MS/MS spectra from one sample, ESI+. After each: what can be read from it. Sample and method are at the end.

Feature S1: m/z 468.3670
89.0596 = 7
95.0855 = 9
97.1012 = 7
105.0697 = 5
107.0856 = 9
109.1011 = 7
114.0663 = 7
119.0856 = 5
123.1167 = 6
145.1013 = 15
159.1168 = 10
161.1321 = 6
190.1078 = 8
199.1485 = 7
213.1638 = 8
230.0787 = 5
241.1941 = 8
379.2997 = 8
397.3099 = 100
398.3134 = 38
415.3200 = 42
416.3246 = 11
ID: Likely trihydroxycholestanoic acid, CC(CCCC(C)C1CCC2C3C(O)CC4CC(O)CCC4(C)C3CC(O)C12C)C(=O)O or a close isomer (C27H46O5, [M+NH4]+). Retention 299 s.
Assigned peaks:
m/z 95.0855 C7H11+
m/z 97.1012 C7H13+
m/z 105.0697 C8H9+
m/z 107.0856 C8H11+
m/z 109.1011 C8H13+
m/z 119.0856 C9H11+
m/z 123.1167 C9H15+
m/z 145.1013 C11H13+
m/z 159.1168 C12H15+
m/z 161.1321 C12H17+
m/z 190.1078 C8H16NO4+
m/z 199.1485 C15H19+
m/z 213.1638 C16H21+
m/z 379.2997 C27H39O+ loss of H11NO4
m/z 397.3099 C27H41O2+ loss of H9NO3
m/z 415.3200 C27H43O3+ loss of 2 H2O + NH3
Ranked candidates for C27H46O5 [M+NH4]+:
trihydroxycholestanoic acid, CC(CCCC(C)C1CCC2C3C(O)CC4CC(O)CCC4(C)C3CC(O)C12C)C(=O)O: 42%
CCC1C(O)C2C(CC(O)C3(C)C(C(C)CC(C)C(=O)O)CCC23)C2(C)CCC(O)CC12: 9%
3alpha,7alpha,24-trihydroxy-5beta-cholestan-26-oic acid, CC(CCC(O)C(C)C(=O)O)C1CCC2C3C(O)CC4CC(O)CCC4(C)C3CCC12C: 6%
1beta,3alpha,7alpha-trihydroxy-5beta-cholestan-26-oic acid, CC(CCCC(C)C1CCC2C3C(O)CC4CC(O)CC(O)C4(C)C3CCC12C)C(=O)O: 5%
CCCC1C(O)C2C(CC(O)C3(C)C(C(C)CCC(=O)O)CCC23)C2(C)CCC(O)CC12: 5%
other: 33%

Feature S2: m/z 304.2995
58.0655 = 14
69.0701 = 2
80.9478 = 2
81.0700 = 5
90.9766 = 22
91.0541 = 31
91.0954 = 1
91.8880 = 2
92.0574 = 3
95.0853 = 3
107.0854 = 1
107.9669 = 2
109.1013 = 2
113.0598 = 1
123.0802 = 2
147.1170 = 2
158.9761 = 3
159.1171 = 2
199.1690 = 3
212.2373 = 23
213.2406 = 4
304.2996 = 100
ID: Likely Benzododecinium, CCCCCCCCCCCC[N+](C)(C)Cc1ccccc1 or a close isomer (C21H38N, [M]+). This scan alone may not settle the call. Retention 299 s.
Assigned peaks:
m/z 58.0655 C3H8N+
m/z 69.0701 C5H9+
m/z 81.0700 C6H9+
m/z 91.0541 C7H7+
m/z 95.0853 C7H11+
m/z 107.0854 C8H11+ loss of C13H27N
m/z 109.1013 C8H13+ loss of C13H25N
m/z 147.1170 C11H15+ loss of C10H23N
m/z 159.1171 C12H15+ loss of C9H23N
m/z 212.2373 C14H30N+ loss of C7H8
m/z 304.2996 precursor
Ranked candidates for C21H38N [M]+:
Benzododecinium, CCCCCCCCCCCC[N+](C)(C)Cc1ccccc1: 82%
other: 18%

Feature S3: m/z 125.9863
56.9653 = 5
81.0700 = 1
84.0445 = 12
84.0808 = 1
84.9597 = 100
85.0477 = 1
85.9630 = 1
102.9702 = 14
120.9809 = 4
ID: Likely calcium adduct ion: CaC3H4NO2+. Retention 300 s.

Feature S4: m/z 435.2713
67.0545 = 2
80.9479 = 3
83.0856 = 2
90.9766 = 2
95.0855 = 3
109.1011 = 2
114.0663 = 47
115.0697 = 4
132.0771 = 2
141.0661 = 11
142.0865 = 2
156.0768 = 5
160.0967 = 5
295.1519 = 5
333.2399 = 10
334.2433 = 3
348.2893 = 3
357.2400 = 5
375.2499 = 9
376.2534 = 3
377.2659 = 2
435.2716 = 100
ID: Best ion formula, uncertain: C23H40NaO6+. This scan alone may not settle the call. Retention 301 s.

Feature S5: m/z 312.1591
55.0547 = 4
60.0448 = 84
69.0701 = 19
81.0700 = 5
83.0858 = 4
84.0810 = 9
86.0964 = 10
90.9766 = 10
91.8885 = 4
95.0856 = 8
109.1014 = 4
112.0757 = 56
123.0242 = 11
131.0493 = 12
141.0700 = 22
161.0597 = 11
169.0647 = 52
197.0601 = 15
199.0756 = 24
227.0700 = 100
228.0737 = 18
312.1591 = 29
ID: [M+H]+ of C19H21NO3; best candidate, uncertain: Piperettine, O=C(C=CC=CC=Cc1ccc2c(c1)OCO2)N1CCCCC1. Retention 301 s.
Assigned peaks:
m/z 55.0547 C4H7+
m/z 60.0448 C2H6NO+
m/z 69.0701 C5H9+
m/z 81.0700 C6H9+
m/z 83.0858 C6H11+
m/z 84.0810 C5H10N+
m/z 86.0964 C5H12N+
m/z 95.0856 C7H11+
m/z 112.0757 C6H10NO+
m/z 131.0493 C9H7O+ loss of C10H15NO2
m/z 141.0700 C11H9+ loss of C8H13NO3
m/z 161.0597 C10H9O2+ loss of C9H13NO
m/z 169.0647 C12H9O+ loss of C7H13NO2
m/z 197.0601 C13H9O2+ loss of C6H13NO
m/z 199.0756 C13H11O2+ loss of C6H11NO
m/z 227.0700 C14H11O3+ loss of C5H11N
m/z 312.1591 precursor
Ranked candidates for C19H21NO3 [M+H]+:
Piperettine, O=C(C=CC=CC=Cc1ccc2c(c1)OCO2)N1CCCCC1: 52%
other: 48%

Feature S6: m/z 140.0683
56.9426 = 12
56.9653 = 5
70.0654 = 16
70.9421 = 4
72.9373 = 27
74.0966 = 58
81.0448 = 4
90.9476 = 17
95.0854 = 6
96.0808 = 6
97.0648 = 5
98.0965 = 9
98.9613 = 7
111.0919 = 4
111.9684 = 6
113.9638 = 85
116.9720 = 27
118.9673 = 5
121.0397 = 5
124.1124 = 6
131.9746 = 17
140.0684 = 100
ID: Low-mass fragments fit 70.0654 C4H8N+. Commonly read as 70.0654 (proline immonium), though other structures fit. Retention 302 s.

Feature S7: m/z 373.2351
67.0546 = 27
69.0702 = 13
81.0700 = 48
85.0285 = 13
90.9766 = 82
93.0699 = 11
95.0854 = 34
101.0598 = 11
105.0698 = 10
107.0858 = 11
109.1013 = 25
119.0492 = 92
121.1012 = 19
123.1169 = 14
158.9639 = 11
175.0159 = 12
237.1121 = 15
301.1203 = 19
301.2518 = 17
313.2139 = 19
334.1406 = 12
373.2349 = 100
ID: Tentatively the lipid MG 18:4 (C21H34O4, [M+Na]+). Another ion of the same compound would help confirm this. Retention 303 s.
Assigned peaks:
m/z 67.0546 C5H7+
m/z 69.0702 C5H9+
m/z 81.0700 C6H9+
m/z 85.0285 C4H5O2+
m/z 93.0699 C7H9+
m/z 95.0854 C7H11+
m/z 101.0598 C5H9O2+
m/z 105.0698 C8H9+
m/z 107.0858 C8H11+
m/z 109.1013 C8H13+
m/z 119.0492 C8H7O+
m/z 121.1012 C9H13+
m/z 123.1169 C9H15+
m/z 237.1121 C13H17O4+ loss of C8H17Na
m/z 313.2139 C19H30NaO2+ loss of C2H4O2
m/z 373.2349 precursor

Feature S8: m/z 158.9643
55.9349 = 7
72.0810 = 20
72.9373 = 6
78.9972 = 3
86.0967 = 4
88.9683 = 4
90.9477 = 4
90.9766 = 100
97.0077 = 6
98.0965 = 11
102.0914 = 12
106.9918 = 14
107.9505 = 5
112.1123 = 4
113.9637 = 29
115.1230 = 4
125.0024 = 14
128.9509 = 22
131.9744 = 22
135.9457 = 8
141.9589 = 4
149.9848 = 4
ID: Likely inorganic or metal-containing ion. This scan alone may not settle the call. Retention 303 s.

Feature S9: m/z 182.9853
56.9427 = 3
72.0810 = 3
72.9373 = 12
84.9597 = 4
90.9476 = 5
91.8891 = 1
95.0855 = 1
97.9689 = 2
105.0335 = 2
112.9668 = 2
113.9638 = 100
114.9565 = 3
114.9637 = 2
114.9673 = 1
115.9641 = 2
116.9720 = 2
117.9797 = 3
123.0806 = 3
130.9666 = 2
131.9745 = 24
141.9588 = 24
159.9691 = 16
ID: Likely inorganic or metal-containing ion. Retention 303 s.

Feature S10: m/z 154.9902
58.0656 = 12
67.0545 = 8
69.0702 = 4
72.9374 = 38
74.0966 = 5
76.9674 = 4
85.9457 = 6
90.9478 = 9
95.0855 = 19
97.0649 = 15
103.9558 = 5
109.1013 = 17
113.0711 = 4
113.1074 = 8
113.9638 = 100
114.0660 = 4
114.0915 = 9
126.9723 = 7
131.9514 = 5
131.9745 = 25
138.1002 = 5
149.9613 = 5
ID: Likely iron adduct ion: FeC4H7N2O+. Retention 304 s.

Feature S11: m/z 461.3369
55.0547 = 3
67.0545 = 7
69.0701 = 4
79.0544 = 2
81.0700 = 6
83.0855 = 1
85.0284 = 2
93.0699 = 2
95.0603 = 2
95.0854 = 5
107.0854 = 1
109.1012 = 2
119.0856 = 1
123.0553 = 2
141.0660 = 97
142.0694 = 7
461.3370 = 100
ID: Best ion formula, uncertain: C27H45N2O4+. Retention 306 s.
Assigned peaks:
m/z 67.0545 C5H7+
m/z 81.0700 C6H9+
m/z 95.0854 C7H11+
m/z 141.0660 C6H9N2O2+
m/z 461.3370 precursor

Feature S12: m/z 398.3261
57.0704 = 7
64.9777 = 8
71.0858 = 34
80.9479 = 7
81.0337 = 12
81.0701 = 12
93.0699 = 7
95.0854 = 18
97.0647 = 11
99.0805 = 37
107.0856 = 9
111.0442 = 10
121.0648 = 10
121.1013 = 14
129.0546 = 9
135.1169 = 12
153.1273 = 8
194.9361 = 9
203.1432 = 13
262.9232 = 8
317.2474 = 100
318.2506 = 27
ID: Likely formula C23H40O4 ([M+NH4]+, ion C23H44NO4+). Retention 306 s.
Assigned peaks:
m/z 57.0704 C4H9+
m/z 71.0858 C5H11+
m/z 81.0337 C5H5O+
m/z 81.0701 C6H9+
m/z 93.0699 C7H9+
m/z 95.0854 C7H11+
m/z 97.0647 C6H9O+
m/z 99.0805 C6H11O+
m/z 107.0856 C8H11+
m/z 111.0442 C6H7O2+
m/z 121.0648 C8H9O+
m/z 121.1013 C9H13+
m/z 129.0546 C6H9O3+
m/z 135.1169 C10H15+
m/z 153.1273 C10H17O+
m/z 203.1432 C14H19O+ loss of C9H25NO3
m/z 317.2474 C21H33O2+ loss of C2H11NO2

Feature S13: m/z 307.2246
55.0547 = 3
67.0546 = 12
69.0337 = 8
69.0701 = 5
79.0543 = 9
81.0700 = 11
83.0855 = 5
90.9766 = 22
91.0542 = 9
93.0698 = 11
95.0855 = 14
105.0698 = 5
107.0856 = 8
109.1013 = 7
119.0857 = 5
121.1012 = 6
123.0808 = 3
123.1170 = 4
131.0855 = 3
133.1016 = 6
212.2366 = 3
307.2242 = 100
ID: Best ion formula, uncertain: C17H32NaO3+. May be an in-source fragment. Retention 308 s.
Assigned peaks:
m/z 55.0547 C4H7+
m/z 67.0546 C5H7+
m/z 69.0337 C4H5O+
m/z 69.0701 C5H9+
m/z 79.0543 C6H7+
m/z 81.0700 C6H9+
m/z 83.0855 C6H11+
m/z 91.0542 C7H7+
m/z 93.0698 C7H9+
m/z 95.0855 C7H11+
m/z 105.0698 C8H9+
m/z 107.0856 C8H11+
m/z 109.1013 C8H13+ loss of C9H19NaO3
m/z 119.0857 C9H11+ loss of C8H21NaO3
m/z 121.1012 C9H13+ loss of C8H19NaO3
m/z 123.0808 C8H11O+ loss of C9H21NaO2
m/z 123.1170 C9H15+ loss of C8H17NaO3
m/z 131.0855 C10H11+ loss of C7H21NaO3
m/z 133.1016 C10H13+ loss of C7H19NaO3
m/z 307.2242 precursor

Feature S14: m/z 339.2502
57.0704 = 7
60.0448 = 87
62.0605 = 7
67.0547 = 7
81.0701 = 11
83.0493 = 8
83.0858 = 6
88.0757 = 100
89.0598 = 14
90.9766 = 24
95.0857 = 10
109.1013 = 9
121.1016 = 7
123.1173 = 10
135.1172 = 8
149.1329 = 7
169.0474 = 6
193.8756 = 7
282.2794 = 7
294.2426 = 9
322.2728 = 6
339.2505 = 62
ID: Best ion formula, uncertain: C18H36NaO4+. This scan alone may not settle the call. Some main peaks are unassigned, so the spectrum may be mixed. Retention 308 s.

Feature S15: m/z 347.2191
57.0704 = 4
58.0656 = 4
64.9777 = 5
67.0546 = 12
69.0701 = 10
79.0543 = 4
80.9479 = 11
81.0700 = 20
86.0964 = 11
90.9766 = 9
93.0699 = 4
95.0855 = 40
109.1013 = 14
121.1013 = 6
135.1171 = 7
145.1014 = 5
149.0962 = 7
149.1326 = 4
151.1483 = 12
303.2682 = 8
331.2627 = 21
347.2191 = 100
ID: Low-mass fragments fit 151.1483 C11H19+, 149.1326 C11H17+, 149.0962 C10H13O+, 145.1014 C11H13+, 135.1171 C10H15+, 121.1013 C9H13+, 109.1013 C8H13+, 95.0855 C7H11+, 93.0699 C7H9+, 86.0964 C5H12N+, 81.0700 C6H9+, 79.0543 C6H7+, 69.0701 C5H9+, 67.0546 C5H7+, 58.0656 C3H8N+, 57.0704 C4H9+. Commonly read as 86.0964 (leucine or isoleucine immonium), though other structures fit. Retention 309 s.

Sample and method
Source: Homo sapiens
Instrument: Q Exactive
Clinical group: schizophrenia
Method: positive mode, Q Exactive
Material: stool
Project: Schizophrenia and aging study
